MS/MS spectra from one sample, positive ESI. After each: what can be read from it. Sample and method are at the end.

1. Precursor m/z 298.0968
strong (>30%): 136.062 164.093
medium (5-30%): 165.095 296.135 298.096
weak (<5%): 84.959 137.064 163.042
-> Assigned ions: 164.093 C7H10N5+, 136.062 C5H6N5+. [M+H]+ of C11H15N5O3S, probably 5'-methylthioadenosine, CSCC1OC(n2cnc3c(N)ncnc32)C(O)C1O. Eluted at 65 s.
Chance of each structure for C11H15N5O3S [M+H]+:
5'-methylthioadenosine, CSCC1OC(n2cnc3c(N)ncnc32)C(O)C1O: 0.90
none of these: 0.10

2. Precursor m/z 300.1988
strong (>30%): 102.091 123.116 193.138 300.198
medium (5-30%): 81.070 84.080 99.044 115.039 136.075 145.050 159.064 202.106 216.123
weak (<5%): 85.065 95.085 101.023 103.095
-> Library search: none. No formula scored well. Small ions: 123.116 C9H15+, 102.091 C5H12NO+, 99.044 C5H7O2+, 84.080 C5H10N+, 81.070 C6H9+. Eluted at 273 s.

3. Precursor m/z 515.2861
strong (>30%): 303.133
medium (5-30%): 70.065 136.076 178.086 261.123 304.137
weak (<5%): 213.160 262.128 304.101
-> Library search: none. Tentative formulas, best first: C27H39N4O6+, score 0.19. Small ions: 136.076 C8H10NO+, 70.065 C4H8N+. Eluted at 289 s.

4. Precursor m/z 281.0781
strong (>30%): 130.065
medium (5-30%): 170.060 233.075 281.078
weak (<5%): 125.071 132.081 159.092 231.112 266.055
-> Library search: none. Tentative formulas, best first: C13H17N2OS2+, score 0.79. The first would be C13H16N2OS2 as [M+H]+. Assuming C13H17N2OS2+: fragment formulas: 233.075 C12H13N2OS+, 170.060 C11H8NO+, 132.081 C9H10N+, 130.065 C9H8N+. Precursor loses CH4S to 233.075. Eluted at 295 s.

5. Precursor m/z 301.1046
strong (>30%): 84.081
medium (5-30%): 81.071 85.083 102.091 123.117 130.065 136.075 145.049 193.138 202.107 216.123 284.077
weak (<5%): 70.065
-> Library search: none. Tentative formulas, best first: C13H21N2O2S2+, score 0.27. Precursor loses NH3 to 284.077. Small ions: 145.049 C6H9O4+, 130.065 C9H8N+, 123.117 C9H15+, 102.091 C5H12NO+, 84.081 C5H10N+. Eluted at 296 s.

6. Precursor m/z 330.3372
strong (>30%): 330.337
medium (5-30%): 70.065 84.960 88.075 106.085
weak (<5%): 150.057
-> Main product ions: 106.085 C4H12NO2+, 88.075 C4H10NO+, 70.065 C4H8N+. Likely formula C20H43NO2 ([M+H]+, ion C20H44NO2+). Eluted at 719 s.
Chance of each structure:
2-[hexadecyl(2-hydroxyethyl)amino]ethanol, CCCCCCCCCCCCCCCCN(CCO)CCO as [M+H]+: 0.33
eicosanoate, CCCCCCCCCCCCCCCCCCCC(=O)O as [M+NH4]+: 0.09
none of these: 0.58

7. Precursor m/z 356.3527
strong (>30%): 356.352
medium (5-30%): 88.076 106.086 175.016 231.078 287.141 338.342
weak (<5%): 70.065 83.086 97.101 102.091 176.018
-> Ion formula C22H46NO2+; adduct and structure open. This scan alone may not settle the call. Eluted at 740 s.

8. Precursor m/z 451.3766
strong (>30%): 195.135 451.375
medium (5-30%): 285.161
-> Ion formula C26H52NaO4+; adduct and structure open. Likely class: Prenol lipids. Eluted at 1128 s.

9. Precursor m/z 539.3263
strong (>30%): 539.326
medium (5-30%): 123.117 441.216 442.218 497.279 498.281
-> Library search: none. Tentative formulas, best first: C26H53O7P2+, score 0.24. Precursor loses C3H6 to 497.279. Small ions: 123.117 C9H15+. Eluted at 1141 s.

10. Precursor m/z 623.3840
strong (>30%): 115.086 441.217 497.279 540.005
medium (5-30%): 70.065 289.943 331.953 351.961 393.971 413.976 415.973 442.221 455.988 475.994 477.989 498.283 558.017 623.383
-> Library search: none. No formula scored well. Small ions: 115.086 C5H11N2O+, 70.065 C4H8N+. Eluted at 1177 s.

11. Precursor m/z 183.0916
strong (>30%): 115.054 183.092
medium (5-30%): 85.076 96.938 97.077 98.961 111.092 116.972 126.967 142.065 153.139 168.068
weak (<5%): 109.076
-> Fragment formulas: 142.065 C10H8N+, 115.054 C9H7+. Ion formula C12H11N2+; adduct and structure open. Eluted at 1220 s.

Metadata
Organism or sample type: Burkholderia
Acquired on: impact
Extract: ethyl acetate
Strain: Burkholderia cenocepacia K56-2
Medium: LB
Genotype: hmgA variant
Data set: Burkholderia trimethoprim LB
